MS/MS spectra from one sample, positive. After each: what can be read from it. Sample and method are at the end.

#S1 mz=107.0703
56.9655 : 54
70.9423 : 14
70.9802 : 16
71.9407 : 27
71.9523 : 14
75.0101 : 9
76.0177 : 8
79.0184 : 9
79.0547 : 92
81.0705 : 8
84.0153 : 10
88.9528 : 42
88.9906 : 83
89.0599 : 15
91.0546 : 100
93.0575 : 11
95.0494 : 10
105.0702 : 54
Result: Ion formula C4H11O3+; adduct and structure open. A better scan would help confirm this. Some main peaks are unassigned, so the spectrum may be mixed. Observed at 1.4 min.

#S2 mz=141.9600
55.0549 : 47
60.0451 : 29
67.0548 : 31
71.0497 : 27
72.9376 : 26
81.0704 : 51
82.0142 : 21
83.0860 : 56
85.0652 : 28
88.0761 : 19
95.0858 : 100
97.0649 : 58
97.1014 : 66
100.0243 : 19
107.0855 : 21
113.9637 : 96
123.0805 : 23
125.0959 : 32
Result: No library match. No formula scored well. Observed at 1.7 min.

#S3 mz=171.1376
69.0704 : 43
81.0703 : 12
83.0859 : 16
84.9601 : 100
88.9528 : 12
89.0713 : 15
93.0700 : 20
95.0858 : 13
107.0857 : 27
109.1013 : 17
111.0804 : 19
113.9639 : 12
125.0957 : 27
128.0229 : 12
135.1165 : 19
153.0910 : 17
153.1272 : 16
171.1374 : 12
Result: C10H19O2+; most likely C10H18O2 as [M+H]+. No structure assigned. Observed at 1.7 min.
Peak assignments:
  171.1374 = C10H19O2+ (precursor)
  153.1272 = C10H17O+ (H2O lost)
  135.1165 = C10H15+ (2 H2O lost)
  125.0957 = C8H13O+ (C2H6O lost)
  111.0804 = C7H11O+ (C3H8O lost)
  109.1013 = C8H13+ (C2H6O2 lost)
  107.0857 = C8H11+ (C2H8O2 lost)
  95.0858 = C7H11+ (C3H8O2 lost)
  93.0700 = C7H9+ (C3H10O2 lost)
  83.0859 = C6H11+ (C4H8O2 lost)
  81.0703 = C6H9+ (C4H10O2 lost)
  69.0704 = C5H9+ (C5H10O2 lost)

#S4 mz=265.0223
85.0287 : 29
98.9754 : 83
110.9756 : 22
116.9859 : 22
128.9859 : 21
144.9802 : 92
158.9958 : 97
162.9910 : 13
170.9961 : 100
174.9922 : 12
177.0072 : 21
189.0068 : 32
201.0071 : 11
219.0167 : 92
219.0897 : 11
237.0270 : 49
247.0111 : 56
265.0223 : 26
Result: Reads as calcium adduct ion (CaC7H13O8+). Observed at 1.6 min.

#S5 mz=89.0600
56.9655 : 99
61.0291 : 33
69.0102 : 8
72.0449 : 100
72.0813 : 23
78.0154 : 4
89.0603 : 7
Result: Ion formula C4H9O2+; adduct and structure open. A better scan would help confirm this. Some main peaks are unassigned, so the spectrum may be mixed. Observed at 1.5 min.

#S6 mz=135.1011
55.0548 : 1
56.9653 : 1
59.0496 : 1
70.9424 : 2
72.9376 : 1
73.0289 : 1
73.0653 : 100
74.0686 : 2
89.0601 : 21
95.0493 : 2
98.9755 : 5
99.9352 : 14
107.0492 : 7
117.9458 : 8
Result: Likely 2-(2-Ethoxyethoxy)ethanol, CCOCCOCCO (C6H14O3, [M+H]+). Class: Organooxygen compounds. Observed at 1.4 min.
Peak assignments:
  89.0601 = C4H9O2+ (C2H6O lost)
  73.0653 = C4H9O+ from *CCOCC
Structure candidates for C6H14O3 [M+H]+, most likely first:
  2-(2-Ethoxyethoxy)ethanol, CCOCCOCCO, p=0.77
  something else, p=0.23

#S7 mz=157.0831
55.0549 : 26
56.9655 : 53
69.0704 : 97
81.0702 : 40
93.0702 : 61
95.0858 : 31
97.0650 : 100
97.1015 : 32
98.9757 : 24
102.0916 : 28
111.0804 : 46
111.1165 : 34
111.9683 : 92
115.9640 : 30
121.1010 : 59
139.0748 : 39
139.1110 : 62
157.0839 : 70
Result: Best ion formula, uncertain: C6H14NaO3+. A better scan would help confirm this. Some main peaks are unassigned, so the spectrum may be mixed. Observed at 1.7 min.

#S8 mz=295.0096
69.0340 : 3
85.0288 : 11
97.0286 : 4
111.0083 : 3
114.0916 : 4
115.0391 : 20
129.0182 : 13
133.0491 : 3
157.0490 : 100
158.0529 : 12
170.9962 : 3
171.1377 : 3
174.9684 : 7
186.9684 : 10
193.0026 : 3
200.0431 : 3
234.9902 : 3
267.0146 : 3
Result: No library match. Ranked ion formulas (unconfirmed): C9H11O9S+ 0.19. Small ions: 85.0288 C4H5O2+. Observed at 1.6 min.

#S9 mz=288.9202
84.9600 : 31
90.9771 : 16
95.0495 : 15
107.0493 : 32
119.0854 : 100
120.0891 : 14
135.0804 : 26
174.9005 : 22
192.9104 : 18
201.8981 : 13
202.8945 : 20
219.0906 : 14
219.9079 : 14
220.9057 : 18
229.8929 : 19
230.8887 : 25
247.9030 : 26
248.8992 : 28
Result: Reads as inorganic or metal-containing ion. Observed at 1.4 min.

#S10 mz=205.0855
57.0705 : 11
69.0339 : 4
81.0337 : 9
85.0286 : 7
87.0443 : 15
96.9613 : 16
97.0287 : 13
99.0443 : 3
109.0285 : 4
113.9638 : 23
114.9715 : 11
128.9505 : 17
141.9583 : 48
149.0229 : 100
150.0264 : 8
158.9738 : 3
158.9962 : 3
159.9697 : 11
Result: Likely Monobutyl phthalate, CCCCOC(=O)c1ccccc1C(=O)O (C12H14O4, [M+H-H2O]+). Class: Benzene and substituted derivatives. Observed at 1.7 min.
Peak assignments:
  149.0229 = C8H5O3+ from *C(=O)c1ccccc1C(=O)O
  97.0287 = C5H5O2+ (C7H8O lost)
  87.0443 = C4H7O2+ (C8H6O lost)
  85.0286 = C4H5O2+ (C8H8O lost)
  81.0337 = C5H5O+ (C7H8O2 lost)
  57.0705 = C4H9+ from *CCCC
Structure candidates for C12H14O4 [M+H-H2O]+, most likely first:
  Monobutyl phthalate, CCCCOC(=O)c1ccccc1C(=O)O, p=0.75
  something else, p=0.25

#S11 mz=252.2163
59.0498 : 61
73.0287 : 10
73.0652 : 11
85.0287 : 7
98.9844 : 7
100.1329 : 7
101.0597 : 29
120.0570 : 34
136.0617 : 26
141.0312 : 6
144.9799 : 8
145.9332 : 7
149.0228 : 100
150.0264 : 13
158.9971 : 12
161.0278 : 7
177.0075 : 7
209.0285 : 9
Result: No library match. No formula scored well. Observed at 1.6 min.

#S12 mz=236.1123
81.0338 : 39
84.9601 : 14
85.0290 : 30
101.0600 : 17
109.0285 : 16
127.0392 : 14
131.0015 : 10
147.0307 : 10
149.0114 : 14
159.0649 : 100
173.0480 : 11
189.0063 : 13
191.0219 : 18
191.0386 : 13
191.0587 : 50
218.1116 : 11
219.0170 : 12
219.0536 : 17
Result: Best ion formula, uncertain: C9H18NO6+. Observed at 1.6 min.
Peak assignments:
  159.0649 = C7H11O4+ (C2H7NO2 lost)
  127.0392 = C6H7O3+ (C3H11NO3 lost)
  109.0285 = C6H5O2+ (C3H13NO4 lost)
  101.0600 = C5H9O2+ (C4H9NO4 lost)
  85.0290 = C4H5O2+ (C5H13NO4 lost)
  81.0338 = C5H5O+ (C4H13NO5 lost)
Structure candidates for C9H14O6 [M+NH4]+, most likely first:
  triacetin, CC(=O)OCC(COC(C)=O)OC(C)=O, p=0.10
  6,7-dihydroxy-2,2-dimethoxycycloheptane-1,4-dione, COC1(OC)CC(=O)CC(O)C(O)C1=O, p=0.04
  something else, p=0.86

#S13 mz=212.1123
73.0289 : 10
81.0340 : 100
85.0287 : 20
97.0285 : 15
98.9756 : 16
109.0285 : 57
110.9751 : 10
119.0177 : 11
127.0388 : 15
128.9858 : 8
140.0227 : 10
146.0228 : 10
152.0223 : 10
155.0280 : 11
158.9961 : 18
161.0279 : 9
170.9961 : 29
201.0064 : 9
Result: [M+NH4]+ of C7H14O6; probably Quebrachitol, COC1C(O)C(O)C(O)C(O)C1O or a near isomer. Class: Organooxygen compounds. Observed at 1.5 min.
Peak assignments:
  127.0388 = C6H7O3+ (CH11NO3 lost)
  109.0285 = C6H5O2+ (CH13NO4 lost)
  97.0285 = C5H5O2+ (C2H13NO4 lost)
  85.0287 = C4H5O2+ (C3H13NO4 lost)
  81.0340 = C5H5O+ (C2H13NO5 lost)
  73.0289 = C3H5O2+ (C4H13NO4 lost)
Structure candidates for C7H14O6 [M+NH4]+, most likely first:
  Quebrachitol, COC1C(O)C(O)C(O)C(O)C1O, p=0.41
  something else, p=0.59

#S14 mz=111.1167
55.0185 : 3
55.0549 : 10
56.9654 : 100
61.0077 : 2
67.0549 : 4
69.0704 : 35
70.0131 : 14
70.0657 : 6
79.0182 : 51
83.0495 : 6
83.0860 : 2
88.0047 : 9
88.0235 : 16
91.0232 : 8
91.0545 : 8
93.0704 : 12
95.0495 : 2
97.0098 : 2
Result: Best ion formula, uncertain: C8H15+. A better scan would help confirm this. Some main peaks are unassigned, so the spectrum may be mixed. Observed at 1.5 min.

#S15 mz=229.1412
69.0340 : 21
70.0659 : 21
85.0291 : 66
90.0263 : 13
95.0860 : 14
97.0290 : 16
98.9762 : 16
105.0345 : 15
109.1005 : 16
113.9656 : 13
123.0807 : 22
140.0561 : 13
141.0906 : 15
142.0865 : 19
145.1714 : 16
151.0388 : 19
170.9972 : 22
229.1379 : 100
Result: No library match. No formula scored well. Small ions: 109.1005 C8H13+, 70.0659 C4H8N+. Often a marker: 70.0659 (proline immonium); isomers are possible. Observed at 1.5 min.

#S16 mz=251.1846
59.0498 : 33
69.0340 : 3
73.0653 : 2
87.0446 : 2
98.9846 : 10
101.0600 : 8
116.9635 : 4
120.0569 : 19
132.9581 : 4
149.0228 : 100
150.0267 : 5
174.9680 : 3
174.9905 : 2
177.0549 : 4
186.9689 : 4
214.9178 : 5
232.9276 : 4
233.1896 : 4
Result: Best ion formula, uncertain: C12H27O5+. This spectrum alone may not be enough to confirm it. Some main peaks are unassigned, so the spectrum may be mixed. Observed at 1.7 min.

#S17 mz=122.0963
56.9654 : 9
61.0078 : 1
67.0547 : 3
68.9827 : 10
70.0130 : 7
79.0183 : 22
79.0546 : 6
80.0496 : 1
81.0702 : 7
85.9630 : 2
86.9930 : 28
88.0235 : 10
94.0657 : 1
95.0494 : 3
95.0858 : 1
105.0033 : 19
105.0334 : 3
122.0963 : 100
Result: Ion formula C8H12N+; adduct and structure open. A better scan would help confirm this. Observed at 1.6 min.

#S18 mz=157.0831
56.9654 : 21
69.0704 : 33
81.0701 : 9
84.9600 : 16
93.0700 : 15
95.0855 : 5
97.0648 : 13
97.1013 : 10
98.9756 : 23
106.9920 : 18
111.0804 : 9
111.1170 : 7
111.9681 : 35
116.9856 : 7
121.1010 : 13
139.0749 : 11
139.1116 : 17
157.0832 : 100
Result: Best ion formula, uncertain: C6H14NaO3+. Observed at 1.4 min.

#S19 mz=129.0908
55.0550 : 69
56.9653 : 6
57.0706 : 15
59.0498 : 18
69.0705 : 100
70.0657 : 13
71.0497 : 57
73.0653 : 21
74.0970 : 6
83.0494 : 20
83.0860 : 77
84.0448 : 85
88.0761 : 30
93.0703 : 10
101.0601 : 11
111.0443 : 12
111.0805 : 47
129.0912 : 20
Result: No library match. No formula scored well. Precursor loses H2O to 111.0805, CH2O2 to 83.0860, C2H6O to 83.0494, C2H4O2 to 69.0705. Small ions: 101.0601 C5H9O2+, 88.0761 C4H10NO+, 84.0448 C4H6NO+, 83.0860 C6H11+, 73.0653 C4H9O+, 71.0497 C4H7O+, 70.0657 C4H8N+, 69.0705 C5H9+, 59.0498 C3H7O+, 57.0706 C4H9+, 55.0550 C4H7+. Often a marker: 84.0448 (glutamate or glutamine fragment); isomers are possible. Observed at 1.7 min.

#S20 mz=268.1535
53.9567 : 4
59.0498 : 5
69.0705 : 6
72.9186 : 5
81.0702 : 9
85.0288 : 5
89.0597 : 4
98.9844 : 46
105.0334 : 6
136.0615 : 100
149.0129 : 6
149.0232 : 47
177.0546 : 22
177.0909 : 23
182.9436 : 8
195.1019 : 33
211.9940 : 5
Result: Best ion formula, uncertain: C14H22NO4+. A better scan would help confirm this. Observed at 1.7 min.

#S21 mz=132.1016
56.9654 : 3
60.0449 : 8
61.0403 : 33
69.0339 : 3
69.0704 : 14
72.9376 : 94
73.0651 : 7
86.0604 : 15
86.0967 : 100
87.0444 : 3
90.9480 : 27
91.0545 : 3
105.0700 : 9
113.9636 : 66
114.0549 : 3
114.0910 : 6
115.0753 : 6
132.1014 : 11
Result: C6H14NO2+; most likely C6H13NO2 as [M+H]+. No structure assigned. Some main peaks are unassigned, so the spectrum may be mixed. Observed at 1.5 min.

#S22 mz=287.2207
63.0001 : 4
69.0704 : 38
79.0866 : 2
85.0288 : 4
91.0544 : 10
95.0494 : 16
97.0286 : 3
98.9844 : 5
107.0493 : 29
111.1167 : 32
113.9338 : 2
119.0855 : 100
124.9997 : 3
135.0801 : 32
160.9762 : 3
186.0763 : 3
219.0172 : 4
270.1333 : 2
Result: Likely 2,2,4-Trimethyl-1,3-pentadienol diisobutyrate, CC(C)C(=O)OCC(C)(C)C(OC(=O)C(C)C)C(C)C (C16H30O4, [M+H]+). Observed at 1.7 min.
Peak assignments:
  135.0801 = C9H11O+ (C7H20O3 lost)
  119.0855 = C9H11+ (C7H20O4 lost)
  111.1167 = C8H15+ (C8H16O4 lost)
  107.0493 = C7H7O+ (C9H24O3 lost)
  95.0494 = C6H7O+ (C10H24O3 lost)
  91.0544 = C7H7+ (C9H24O4 lost)
  69.0704 = C5H9+
Structure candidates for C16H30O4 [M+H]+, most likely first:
  2,2,4-Trimethyl-1,3-pentadienol diisobutyrate, CC(C)C(=O)OCC(C)(C)C(OC(=O)C(C)C)C(C)C, p=0.81
  something else, p=0.19

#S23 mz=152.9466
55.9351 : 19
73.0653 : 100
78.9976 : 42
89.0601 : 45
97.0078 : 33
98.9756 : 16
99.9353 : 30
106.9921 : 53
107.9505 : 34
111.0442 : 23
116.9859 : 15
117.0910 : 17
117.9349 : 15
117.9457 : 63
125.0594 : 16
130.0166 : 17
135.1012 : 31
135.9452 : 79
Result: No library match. No formula scored well. Observed at 1.4 min.

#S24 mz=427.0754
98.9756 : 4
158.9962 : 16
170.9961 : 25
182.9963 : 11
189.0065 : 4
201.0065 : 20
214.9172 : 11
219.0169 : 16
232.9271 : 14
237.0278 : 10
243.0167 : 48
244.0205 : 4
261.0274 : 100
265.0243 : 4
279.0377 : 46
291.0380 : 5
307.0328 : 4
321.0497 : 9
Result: Reads as metal adduct ion. Observed at 1.4 min.

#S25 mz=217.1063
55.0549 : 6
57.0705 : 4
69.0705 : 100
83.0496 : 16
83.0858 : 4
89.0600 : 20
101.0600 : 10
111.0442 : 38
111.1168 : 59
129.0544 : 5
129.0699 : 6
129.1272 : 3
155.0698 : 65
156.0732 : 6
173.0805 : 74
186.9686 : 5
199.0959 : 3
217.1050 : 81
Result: C10H17O5+; most likely C10H16O5 as [M+H]+. No structure assigned. Observed at 1.6 min.
Peak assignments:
  217.1050 = C10H17O5+ (precursor)
  173.0805 = C8H13O4+ (C2H4O lost)
  155.0698 = C8H11O3+ (C2H6O2 lost)
  129.0544 = C6H9O3+ (C4H8O2 lost)
  111.1168 = C8H15+ (C2H2O5 lost)
  111.0442 = C6H7O2+ (C4H10O3 lost)
  101.0600 = C5H9O2+ (C5H8O3 lost)
  89.0600 = C4H9O2+ (C6H8O3 lost)
  83.0496 = C5H7O+ (C5H10O4 lost)
  69.0705 = C5H9+ (C5H8O5 lost)
  55.0549 = C4H7+ (C6H10O5 lost)
Structure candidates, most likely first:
  Lactone G (AA-DEG), O=C1CCCCC(=O)OCCOCCO1 as [M+H]+, p=0.30
  bis(2-hydroxyethyl) hexanedioate, O=C(CCCCC(=O)OCCO)OCCO as [M+H-H2O]+, p=0.10
  6-[2-(2-hydroxyethoxy)ethoxy]-6-oxohexanoic acid, O=C(O)CCCCC(=O)OCCOCCO as [M+H-H2O]+, p=0.03
  something else, p=0.57

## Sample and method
Organisms in the study include: Bacteria, Fungi
Instrument: Q Exactive Plus
Sample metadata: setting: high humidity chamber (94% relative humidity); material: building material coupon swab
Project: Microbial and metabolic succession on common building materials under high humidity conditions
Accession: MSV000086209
